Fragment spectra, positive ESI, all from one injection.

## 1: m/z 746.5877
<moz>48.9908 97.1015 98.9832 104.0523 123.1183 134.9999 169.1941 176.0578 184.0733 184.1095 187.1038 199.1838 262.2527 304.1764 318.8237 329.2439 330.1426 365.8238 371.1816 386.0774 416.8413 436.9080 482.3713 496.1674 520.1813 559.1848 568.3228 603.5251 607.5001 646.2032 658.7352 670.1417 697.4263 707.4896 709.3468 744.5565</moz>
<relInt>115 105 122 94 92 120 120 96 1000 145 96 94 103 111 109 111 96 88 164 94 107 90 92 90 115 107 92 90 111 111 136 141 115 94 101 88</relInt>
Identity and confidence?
Small ions: 169.1941 C12H25+, 97.1015 C7H13+. Observed at 408 s.

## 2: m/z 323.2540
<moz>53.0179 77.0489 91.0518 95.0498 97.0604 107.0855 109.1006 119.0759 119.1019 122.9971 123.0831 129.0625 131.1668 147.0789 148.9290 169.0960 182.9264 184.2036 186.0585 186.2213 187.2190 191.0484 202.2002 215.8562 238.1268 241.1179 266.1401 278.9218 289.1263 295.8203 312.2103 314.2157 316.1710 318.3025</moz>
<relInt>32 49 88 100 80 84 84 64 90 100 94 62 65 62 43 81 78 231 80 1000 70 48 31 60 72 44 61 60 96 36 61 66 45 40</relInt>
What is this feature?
Small ions: 109.1006 C8H13+, 107.0855 C8H11+, 95.0498 C6H7O+. Observed at 458 s.

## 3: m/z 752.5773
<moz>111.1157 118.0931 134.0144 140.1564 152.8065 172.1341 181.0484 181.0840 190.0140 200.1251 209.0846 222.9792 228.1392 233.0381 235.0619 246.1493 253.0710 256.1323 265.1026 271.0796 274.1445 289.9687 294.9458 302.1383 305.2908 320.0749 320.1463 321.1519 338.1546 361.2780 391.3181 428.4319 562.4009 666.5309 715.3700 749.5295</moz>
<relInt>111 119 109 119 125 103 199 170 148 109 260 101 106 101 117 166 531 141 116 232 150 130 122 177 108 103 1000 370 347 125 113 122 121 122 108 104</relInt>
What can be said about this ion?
Small ions: 172.1341 C9H18NO2+, 111.1157 C8H15+. Observed at 678 s.

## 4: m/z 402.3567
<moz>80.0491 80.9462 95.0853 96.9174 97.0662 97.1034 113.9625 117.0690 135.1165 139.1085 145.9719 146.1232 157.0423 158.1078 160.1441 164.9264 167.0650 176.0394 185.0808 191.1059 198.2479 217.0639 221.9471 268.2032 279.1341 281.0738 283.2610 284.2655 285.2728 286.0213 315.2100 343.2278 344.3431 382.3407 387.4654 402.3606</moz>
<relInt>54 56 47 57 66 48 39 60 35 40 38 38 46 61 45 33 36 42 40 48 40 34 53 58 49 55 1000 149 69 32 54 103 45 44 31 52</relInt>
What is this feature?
Ion formula probably C23H48NO4+. Observed at 425 s.

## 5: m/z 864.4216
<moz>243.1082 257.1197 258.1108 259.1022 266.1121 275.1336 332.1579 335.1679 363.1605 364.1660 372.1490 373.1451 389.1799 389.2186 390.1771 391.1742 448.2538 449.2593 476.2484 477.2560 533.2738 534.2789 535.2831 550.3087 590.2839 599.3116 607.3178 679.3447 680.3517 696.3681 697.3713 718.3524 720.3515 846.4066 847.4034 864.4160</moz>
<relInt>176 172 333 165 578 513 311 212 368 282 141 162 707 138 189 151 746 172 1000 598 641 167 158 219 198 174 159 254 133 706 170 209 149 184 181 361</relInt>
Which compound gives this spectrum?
Ion formula probably C37H58N11O13+. Observed at 185 s.
Ranked candidates for C37H57N11O13 [M+H]+: CCC(C)C(NC(=O)C1CCCN1C(=O)C1CCCN1C(=O)CNC(=O)C1CCC(=O)N1)C(=O)NCC(=O)NCC(=O)NC(CCC(N)=O)C(=O)NC(CCC(N)=O)C(=O)O (in silico), p=7%; CC(C)CC(NC(=O)C1CCCN1C(=O)C1CCCN1C(=O)CNC(=O)C1CCC(=O)N1)C(=O)NCC(=O)NCC(=O)NC(CCC(N)=O)C(=O)NC(CCC(N)=O)C(=O)O (in silico), p=3%; none of these, p=90%
Peaks: 864.4160 precursor; 846.4066 C37H56N11O12+ (H2O lost)

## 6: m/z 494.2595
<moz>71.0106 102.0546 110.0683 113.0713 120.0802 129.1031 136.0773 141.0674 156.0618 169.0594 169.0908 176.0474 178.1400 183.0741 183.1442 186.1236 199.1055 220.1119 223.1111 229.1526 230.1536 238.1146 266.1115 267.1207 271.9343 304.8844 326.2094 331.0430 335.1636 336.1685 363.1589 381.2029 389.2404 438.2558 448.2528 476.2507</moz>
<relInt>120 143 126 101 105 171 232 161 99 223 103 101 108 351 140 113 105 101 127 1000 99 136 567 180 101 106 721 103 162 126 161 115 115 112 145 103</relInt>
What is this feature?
Precursor loses H2O to 476.2507, CH2O2 to 448.2528. Small ions: 129.1031 C6H13N2O+, 120.0802 C8H10N+, 113.0713 C5H9N2O+, 102.0546 C4H8NO2+. Observed at 206 s.

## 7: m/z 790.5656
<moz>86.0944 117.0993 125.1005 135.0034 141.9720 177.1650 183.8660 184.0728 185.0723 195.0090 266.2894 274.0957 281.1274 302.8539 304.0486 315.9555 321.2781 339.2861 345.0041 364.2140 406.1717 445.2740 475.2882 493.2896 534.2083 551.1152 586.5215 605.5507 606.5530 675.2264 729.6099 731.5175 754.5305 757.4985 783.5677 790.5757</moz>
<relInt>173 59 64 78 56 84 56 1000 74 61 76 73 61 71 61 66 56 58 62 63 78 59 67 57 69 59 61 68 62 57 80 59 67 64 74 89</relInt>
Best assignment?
Ion formula probably C44H82NNaO7P+. This ion alone may not settle the call. Observed at 455 s.
Peaks: 790.5757 precursor; 586.5215 C38H68NO3+; 445.2740 C23H42O6P+; 339.2861 C19H40NaO3+; 281.1274 C13H23NaO3P+; 177.1650 C13H21+

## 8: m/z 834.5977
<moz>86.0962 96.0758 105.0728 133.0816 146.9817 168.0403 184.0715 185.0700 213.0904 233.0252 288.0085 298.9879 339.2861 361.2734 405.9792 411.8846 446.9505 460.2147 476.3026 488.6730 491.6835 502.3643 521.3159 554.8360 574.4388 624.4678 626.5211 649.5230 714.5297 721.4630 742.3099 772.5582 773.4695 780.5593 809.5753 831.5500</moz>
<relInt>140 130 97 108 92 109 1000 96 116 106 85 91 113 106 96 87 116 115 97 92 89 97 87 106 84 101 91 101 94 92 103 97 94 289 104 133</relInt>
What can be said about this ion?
Ion formula probably C48H85NO8P+. This scan alone may not settle the call. Observed at 490 s.

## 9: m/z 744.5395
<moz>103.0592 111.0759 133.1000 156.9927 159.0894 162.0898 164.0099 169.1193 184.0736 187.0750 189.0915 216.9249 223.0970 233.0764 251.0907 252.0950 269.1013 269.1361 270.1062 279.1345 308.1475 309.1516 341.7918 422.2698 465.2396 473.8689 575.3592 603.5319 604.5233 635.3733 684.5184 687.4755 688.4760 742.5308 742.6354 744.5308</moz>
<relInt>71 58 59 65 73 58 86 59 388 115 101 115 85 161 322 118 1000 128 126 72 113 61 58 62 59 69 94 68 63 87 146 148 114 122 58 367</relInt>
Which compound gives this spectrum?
Precursor loses C4H8 to 688.4760, C2H4O2 to 684.5184. Observed at 667 s.

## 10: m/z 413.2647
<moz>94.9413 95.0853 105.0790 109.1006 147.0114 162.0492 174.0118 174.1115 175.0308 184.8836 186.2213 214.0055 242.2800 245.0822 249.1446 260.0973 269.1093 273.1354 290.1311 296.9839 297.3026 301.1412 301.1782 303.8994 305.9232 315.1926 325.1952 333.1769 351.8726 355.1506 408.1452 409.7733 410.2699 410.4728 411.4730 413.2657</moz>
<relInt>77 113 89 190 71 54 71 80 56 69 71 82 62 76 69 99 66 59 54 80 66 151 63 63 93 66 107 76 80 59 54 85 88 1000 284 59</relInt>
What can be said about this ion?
Ion formula probably C24H38NaO4+. This scan alone may not settle the call. Some main peaks are unassigned, so the spectrum may be mixed. Observed at 589 s.

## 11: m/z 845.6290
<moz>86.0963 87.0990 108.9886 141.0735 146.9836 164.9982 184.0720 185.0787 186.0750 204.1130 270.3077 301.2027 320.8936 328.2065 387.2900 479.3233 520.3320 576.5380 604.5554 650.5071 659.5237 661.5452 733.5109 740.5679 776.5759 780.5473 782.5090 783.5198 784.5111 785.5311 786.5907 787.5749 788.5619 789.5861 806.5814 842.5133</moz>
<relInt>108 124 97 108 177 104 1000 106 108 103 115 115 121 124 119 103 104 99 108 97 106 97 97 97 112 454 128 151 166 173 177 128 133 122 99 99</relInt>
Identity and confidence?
Tentatively the lipid PC O-42:8 (C50H86NO7P, [M+H]+). What was isolated is the M+1 isotope of that ion. Observed at 546 s.

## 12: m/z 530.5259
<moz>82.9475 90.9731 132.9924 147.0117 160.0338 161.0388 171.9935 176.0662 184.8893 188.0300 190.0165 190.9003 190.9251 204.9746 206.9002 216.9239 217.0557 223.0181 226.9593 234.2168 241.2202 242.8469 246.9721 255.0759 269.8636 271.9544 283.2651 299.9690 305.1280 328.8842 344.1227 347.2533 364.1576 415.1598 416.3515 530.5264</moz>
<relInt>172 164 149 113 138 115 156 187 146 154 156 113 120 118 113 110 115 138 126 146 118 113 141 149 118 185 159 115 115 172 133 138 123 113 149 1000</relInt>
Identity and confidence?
Ion formula probably C34H69NNaO+. This ion alone may not settle the call. Some main peaks are unassigned, so the spectrum may be mixed. Observed at 695 s.

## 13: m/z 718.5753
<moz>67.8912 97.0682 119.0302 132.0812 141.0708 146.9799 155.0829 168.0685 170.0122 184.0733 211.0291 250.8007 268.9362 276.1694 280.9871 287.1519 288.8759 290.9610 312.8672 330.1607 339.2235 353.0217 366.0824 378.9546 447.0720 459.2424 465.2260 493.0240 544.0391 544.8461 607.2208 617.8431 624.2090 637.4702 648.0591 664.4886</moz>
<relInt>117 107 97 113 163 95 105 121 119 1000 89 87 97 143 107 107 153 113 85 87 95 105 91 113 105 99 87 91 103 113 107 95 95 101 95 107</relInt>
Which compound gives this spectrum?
Tentatively the lipid PC O-32:1 (C40H80NO7P, [M+H]+). Observed at 409 s.

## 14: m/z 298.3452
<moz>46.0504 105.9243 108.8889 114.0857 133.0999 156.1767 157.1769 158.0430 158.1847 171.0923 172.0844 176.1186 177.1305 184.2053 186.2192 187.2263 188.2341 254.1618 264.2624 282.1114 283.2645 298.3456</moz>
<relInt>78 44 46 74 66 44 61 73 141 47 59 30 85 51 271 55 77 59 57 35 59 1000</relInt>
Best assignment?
Composition C20H44N+; not identified further. This scan alone may not settle the call. Observed at 421 s.

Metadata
Sample origin: Homo sapiens
Mass spectrometer: maXis
Material: sputum
Method: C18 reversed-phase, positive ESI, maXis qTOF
Project: Cross Sectional CF Sputum Samples
Keywords: cystic fibrosis, sputum
Accession: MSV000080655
